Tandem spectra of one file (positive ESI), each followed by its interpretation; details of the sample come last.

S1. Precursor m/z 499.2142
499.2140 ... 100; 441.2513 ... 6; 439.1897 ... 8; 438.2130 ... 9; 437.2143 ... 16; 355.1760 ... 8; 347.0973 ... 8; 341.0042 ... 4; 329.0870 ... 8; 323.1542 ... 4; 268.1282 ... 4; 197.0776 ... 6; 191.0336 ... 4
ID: Main product ions: 437.2143 C21H34NaO8+, 355.1760 C18H27O7+, 347.0973 C14H19O10+. Best ion formula, uncertain: C22H36NaO11+. Retention 4.4 min.
Possible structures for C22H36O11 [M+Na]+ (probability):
  10% CC(O)(CC(=O)O)CC(=O)OCC1OC(OC2CC3C(O)CC2(C)C3(C)C)C(O)C(O)C1O
  90% not listed

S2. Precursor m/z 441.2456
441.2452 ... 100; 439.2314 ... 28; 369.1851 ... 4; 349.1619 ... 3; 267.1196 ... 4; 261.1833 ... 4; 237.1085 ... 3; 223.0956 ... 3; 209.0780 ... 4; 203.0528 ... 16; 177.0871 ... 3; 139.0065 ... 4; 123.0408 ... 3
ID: Peaks explained: 267.1196 C12H20NaO5+, 223.0956 C12H15O4+, 203.0528 C6H12NaO6+. C21H38NaO8+; most likely C21H38O8 as [M+Na]+. No structure assigned. Retention 4.4 min.

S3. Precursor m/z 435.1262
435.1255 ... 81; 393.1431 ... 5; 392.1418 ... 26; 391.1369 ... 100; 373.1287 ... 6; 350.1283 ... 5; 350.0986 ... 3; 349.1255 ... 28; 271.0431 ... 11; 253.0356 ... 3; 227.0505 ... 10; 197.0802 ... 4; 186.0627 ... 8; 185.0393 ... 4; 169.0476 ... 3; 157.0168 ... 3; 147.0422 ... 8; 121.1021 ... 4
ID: C19H24NaO10+; most likely C19H24O10 as [M+Na]+. No structure assigned. A better scan would help confirm this. Retention 4.5 min.
Possible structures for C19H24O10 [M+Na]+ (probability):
  31% C=CCc1ccc(OC2OC(COC(=O)CC(=O)O)C(O)C(O)C2O)c(OC)c1
  69% not listed

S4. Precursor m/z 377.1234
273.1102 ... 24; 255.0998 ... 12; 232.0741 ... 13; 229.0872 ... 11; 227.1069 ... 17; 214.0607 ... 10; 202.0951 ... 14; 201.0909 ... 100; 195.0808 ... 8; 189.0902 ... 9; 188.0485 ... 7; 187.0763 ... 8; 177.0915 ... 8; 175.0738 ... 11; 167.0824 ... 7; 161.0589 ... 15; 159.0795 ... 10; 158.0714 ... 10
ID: Peaks explained: 273.1102 C16H17O4+, 227.1069 C15H15O2+, 201.0909 C13H13O2+. C19H21O8+; most likely C19H20O8 as [M+H]+. No structure assigned. Retention 4.5 min.

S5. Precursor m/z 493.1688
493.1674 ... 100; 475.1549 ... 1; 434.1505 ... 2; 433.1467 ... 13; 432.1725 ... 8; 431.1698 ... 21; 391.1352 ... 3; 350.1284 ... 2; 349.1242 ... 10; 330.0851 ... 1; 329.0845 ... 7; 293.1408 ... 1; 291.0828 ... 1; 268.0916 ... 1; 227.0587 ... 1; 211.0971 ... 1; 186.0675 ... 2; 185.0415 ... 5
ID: Fragments: 475.1549 C22H28NaO10+, 391.1352 C18H24NaO8+, 349.1242 C16H22NaO7+, 291.0828 C13H16NaO6+, 211.0971 C11H15O4+, 185.0415 C6H10NaO5+. C22H30NaO11+; most likely C22H30O11 as [M+Na]+. No structure assigned. Retention 4.5 min.
Possible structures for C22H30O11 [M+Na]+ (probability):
  18% C=CCc1ccc(OC2OC(COC(=O)CC(C)(O)CC(=O)O)C(O)C(O)C2O)c(OC)c1 (in silico)
  82% not listed

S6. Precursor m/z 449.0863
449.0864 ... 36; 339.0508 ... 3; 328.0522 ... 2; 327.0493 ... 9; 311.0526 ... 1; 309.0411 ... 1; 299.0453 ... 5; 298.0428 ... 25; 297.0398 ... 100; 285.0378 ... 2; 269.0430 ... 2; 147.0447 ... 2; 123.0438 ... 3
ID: Assigned ions: 327.0493 C17H11O7+, 297.0398 C16H9O6+. Likely Mururin A, O=c1cc2oc3cc4c(c5oc(O)cc(c2cc1O)c35)CC(O)C(c1ccc(O)c(O)c1)O4 (C24H16O9, [M+H]+). Retention 4.5 min.
Possible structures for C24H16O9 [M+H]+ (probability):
  78% Mururin A, O=c1cc2oc3cc4c(c5oc(O)cc(c2cc1O)c35)CC(O)C(c1ccc(O)c(O)c1)O4
  22% not listed

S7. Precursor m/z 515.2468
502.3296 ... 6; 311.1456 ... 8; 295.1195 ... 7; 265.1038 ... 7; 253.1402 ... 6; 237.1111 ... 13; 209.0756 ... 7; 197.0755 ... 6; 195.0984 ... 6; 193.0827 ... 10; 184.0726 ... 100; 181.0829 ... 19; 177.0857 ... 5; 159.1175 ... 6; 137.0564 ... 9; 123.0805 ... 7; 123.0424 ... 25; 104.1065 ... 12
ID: Fragments with one fitting formula: 123.0805 C8H11O+, 104.1065 C5H14NO+. Retention 6.8 min.

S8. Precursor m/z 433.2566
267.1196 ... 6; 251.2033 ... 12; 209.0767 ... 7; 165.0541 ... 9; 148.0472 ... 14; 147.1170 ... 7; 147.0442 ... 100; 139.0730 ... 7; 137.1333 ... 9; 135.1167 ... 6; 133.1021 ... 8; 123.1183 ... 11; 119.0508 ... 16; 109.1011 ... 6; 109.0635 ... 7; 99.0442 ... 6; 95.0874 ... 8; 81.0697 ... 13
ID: Fragments with one fitting formula: 147.1170 C11H15+, 135.1167 C10H15+, 109.1011 C8H13+, 99.0442 C5H7O2+, 81.0697 C6H9+. Retention 6.8 min.

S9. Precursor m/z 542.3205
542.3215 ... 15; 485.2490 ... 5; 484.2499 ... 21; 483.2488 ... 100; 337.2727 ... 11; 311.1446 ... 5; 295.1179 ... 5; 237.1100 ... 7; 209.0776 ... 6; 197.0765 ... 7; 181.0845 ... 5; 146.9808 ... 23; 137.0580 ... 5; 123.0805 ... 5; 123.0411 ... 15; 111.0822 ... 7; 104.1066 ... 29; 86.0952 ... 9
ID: Assigned ions: 483.2488 C23H41NaO7P+, 104.1066 C5H14NO+. C26H50NNaO7P+; most likely C26H50NO7P as [M+Na]+. No structure assigned. Likely class: Glycerophospholipids. Retention 6.8 min.

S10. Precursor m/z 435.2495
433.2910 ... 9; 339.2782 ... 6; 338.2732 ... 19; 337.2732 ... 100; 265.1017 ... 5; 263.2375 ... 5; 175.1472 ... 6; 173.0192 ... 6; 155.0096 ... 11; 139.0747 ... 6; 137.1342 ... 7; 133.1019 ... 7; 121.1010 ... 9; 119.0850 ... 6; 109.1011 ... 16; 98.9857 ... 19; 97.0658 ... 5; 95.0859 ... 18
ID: Main product ions: 337.2732 C21H37O3+, 95.0859 C7H11+. A weak lead: LPA 18:2, C21H39O7P, [M+H]+. Retention 7.0 min.

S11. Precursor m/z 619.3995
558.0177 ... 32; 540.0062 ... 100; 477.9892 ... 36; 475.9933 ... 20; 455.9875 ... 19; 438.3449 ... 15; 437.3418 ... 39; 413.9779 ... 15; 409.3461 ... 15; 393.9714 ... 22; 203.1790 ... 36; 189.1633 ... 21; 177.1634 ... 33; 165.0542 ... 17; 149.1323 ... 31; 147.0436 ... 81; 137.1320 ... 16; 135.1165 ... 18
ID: Ion formula C39H55O6+; adduct and structure open. Retention 7.8 min.

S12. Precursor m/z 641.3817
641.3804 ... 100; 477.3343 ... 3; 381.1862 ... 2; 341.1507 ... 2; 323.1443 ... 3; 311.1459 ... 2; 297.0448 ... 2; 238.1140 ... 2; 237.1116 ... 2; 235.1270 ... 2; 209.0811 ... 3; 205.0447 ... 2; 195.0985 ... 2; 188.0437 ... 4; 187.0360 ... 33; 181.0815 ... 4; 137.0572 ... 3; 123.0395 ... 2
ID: Fragment formulas: 341.1507 C22H22NaO2+, 323.1443 C15H24NaO6+, 187.0360 C9H8NaO3+. Best ion formula, uncertain: C39H54NaO6+. Retention 7.8 min.

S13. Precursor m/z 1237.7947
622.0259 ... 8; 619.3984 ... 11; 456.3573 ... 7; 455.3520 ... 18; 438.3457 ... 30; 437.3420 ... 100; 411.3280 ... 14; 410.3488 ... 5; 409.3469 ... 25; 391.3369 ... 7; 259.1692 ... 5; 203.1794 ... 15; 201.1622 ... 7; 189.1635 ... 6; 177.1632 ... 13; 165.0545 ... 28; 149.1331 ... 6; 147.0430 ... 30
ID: C78H109O12+; most likely C39H54O6 as [2M+H]+. No structure assigned. This ion alone may not settle the call. Retention 7.9 min.

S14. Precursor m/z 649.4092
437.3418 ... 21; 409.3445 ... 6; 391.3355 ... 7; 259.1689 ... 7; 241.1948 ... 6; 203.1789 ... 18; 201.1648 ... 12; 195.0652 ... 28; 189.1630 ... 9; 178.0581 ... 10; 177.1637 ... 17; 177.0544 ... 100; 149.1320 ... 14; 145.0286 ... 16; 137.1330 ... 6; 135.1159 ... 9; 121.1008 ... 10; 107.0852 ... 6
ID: Main product ions: 437.3418 C30H45O2+, 195.0652 C10H11O4+, 177.0544 C10H9O3+. [M+H]+ of C40H56O7; a weak lead is Eucalyptolic acid, COc1cc(C=CC(=O)OC2C(O)CC3(C)C(CCC4(C)C3CC=C3C5CC(C)(C)CCC5(C(=O)O)CCC34C)C2(C)C)ccc1O or something close to it. Retention 8.0 min.

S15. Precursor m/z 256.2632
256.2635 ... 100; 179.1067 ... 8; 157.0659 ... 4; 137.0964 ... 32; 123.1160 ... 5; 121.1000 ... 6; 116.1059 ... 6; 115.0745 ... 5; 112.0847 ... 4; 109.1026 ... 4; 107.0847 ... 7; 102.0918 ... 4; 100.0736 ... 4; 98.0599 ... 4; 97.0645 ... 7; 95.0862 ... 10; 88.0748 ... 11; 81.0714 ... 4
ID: Assigned ions: 107.0847 C8H11+, 95.0862 C7H11+, 88.0748 C4H10NO+. C16H34NO+; most likely C16H33NO as [M+H]+. No structure assigned. Retention 8.2 min.

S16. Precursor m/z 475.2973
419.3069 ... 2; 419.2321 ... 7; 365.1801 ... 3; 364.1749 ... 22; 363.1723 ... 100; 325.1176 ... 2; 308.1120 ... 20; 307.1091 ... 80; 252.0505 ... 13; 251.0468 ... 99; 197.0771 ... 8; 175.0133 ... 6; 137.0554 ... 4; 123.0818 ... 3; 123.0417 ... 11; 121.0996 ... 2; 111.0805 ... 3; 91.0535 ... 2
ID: Main product ions: 363.1723 C20H28O4P+, 307.1091 C16H20O4P+, 251.0468 C12H12O4P+. C28H44O4P+; most likely C28H43O4P as [M+H]+. No structure assigned. Retention 8.3 min.
Possible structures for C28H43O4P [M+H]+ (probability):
  30% bis(2,4-ditert-butylphenyl) hydrogen phosphate, CC(C)(C)c1ccc(OP(=O)(O)Oc2ccc(C(C)(C)C)cc2C(C)(C)C)c(C(C)(C)C)c1
  7% bis(2,6-ditert-butylphenyl) hydrogen phosphate, CC(C)(C)c1cccc(C(C)(C)C)c1OP(=O)(O)Oc1c(C(C)(C)C)cccc1C(C)(C)C
  4% CC(C)(C)CC(C)(C)c1ccc(OP(=O)(O)Oc2ccc(C(C)(C)CC(C)(C)C)cc2)cc1
  3% bis(3,5-ditert-butylphenyl) hydrogen phosphate, CC(C)(C)c1cc(OP(=O)(O)Oc2cc(C(C)(C)C)cc(C(C)(C)C)c2)cc(C(C)(C)C)c1
  56% not listed

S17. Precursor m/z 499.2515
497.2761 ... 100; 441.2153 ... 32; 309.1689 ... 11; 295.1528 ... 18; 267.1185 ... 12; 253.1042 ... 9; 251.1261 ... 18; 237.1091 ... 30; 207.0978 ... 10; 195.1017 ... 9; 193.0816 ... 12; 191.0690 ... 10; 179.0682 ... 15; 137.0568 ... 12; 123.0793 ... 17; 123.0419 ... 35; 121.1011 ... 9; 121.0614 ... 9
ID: Fragments with one fitting formula: 121.1011 C9H13+. Retention 8.3 min.

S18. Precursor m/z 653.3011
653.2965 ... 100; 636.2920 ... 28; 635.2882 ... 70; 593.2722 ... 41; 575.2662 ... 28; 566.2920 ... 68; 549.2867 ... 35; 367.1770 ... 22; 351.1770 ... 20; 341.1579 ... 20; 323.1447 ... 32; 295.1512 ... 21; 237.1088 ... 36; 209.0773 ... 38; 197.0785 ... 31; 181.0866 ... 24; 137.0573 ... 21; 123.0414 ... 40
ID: Losses from the precursor: H2O to 635.2882. Retention 9.3 min.

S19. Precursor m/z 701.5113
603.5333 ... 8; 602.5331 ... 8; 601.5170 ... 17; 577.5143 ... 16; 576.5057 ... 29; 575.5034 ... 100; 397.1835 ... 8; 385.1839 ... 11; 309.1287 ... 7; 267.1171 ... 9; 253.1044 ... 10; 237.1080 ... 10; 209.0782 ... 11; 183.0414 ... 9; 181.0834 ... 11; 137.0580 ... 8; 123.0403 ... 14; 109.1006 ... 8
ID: Likely 1-palmitoyl-2-linoleoyl-glycero-3-phosphoethanol, CCCCCC=CCC=CCCCCCCCC(=O)OC(COC(=O)CCCCCCCCCCCCCCC)COP(=O)(O)OCC or a close isomer (C39H73O8P, [M+H]+). A better scan would help confirm this. Retention 9.3 min.
Possible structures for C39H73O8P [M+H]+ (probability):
  15% 1-palmitoyl-2-linoleoyl-glycero-3-phosphoethanol, CCCCCC=CCC=CCCCCCCCC(=O)OC(COC(=O)CCCCCCCCCCCCCCC)COP(=O)(O)OCC
  10% CCCCCC=CCC=CCCCCCCCC(=O)OCC(COP(=O)(O)OCC)OC(=O)CCCCCCCCCCCCCCC
  3% CCCCCCC=CCC=CCCCCCCCC(=O)OC(COC(=O)CCCCCCCCCCCCCC)COP(=O)(O)OCC
  3% CCCCCC=CCC=CCCCCCCCCCCCC(=O)OC(COC(=O)CCCCCCCCCCC)COP(=O)(O)OCC
  3% CCCCCC=CCC=CCCCCCCCCCC(=O)OC(COC(=O)CCCCCCCCCCCCC)COP(=O)(O)OCC
  66% not listed

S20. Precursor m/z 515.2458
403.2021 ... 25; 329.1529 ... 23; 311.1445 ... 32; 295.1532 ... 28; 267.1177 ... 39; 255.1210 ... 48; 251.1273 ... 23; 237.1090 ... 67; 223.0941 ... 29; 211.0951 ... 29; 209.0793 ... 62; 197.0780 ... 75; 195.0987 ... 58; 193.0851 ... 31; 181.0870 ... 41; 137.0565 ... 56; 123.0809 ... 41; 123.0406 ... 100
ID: Best ion formula, uncertain: C21H35N6O9+. This spectrum alone may not be enough to confirm it. Retention 9.5 min.

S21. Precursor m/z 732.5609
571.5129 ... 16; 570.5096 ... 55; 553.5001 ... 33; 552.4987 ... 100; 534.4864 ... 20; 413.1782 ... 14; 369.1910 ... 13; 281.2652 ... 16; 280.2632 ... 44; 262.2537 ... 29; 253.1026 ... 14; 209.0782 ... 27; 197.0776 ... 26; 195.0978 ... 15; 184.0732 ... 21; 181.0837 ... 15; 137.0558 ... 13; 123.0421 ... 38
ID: Fragments: 570.5096 C34H68NO5+, 552.4987 C34H66NO4+, 534.4864 C34H64NO3+, 369.1910 C19H29O7+, 280.2632 C18H34NO+, 262.2537 C18H32N+. A weak lead: HexCer 34:1;O4, C40H77NO10, [M+H]+. Retention 9.5 min.

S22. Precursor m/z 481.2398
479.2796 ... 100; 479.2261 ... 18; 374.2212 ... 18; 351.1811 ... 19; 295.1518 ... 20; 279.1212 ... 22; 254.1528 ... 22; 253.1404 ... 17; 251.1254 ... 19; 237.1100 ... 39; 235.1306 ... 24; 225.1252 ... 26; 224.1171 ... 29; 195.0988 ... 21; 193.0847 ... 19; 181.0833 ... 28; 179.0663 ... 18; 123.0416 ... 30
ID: Best ion formula, uncertain: C23H38NaO9+. A better scan would help confirm this. Retention 9.9 min.

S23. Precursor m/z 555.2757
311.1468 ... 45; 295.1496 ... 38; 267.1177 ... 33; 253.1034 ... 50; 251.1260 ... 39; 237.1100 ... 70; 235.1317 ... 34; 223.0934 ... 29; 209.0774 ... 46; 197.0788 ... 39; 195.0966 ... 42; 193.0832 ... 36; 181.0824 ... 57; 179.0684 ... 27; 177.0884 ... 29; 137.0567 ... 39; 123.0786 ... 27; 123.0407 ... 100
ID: Unknown. Retention 10.0 min.

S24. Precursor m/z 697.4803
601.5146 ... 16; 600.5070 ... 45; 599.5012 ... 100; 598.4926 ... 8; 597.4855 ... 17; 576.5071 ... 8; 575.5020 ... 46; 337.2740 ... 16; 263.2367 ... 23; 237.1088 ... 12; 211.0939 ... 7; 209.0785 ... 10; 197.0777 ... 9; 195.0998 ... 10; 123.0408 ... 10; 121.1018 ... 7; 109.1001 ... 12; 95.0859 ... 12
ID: C39H70O8P+; most likely C39H69O8P as [M+H]+. No structure assigned. Retention 10.1 min.

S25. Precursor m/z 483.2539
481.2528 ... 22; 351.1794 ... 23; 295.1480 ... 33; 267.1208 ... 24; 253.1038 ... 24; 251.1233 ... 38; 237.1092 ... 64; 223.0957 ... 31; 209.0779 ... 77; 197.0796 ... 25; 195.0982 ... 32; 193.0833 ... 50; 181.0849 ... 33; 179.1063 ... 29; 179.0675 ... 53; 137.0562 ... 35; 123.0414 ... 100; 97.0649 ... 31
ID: Fragments with one fitting formula: 97.0649 C6H9O+. Retention 10.2 min.

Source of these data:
Source given for the study: food metagenome
Instrument: maXis
Sample metadata: extract: ethanol; material: food and beverage; method: C18 RP-UHPLC, Bruker maXis Impact Q-TOF, positive mode LC-MS/MS
Data set: Global Foodomics dataset 3500
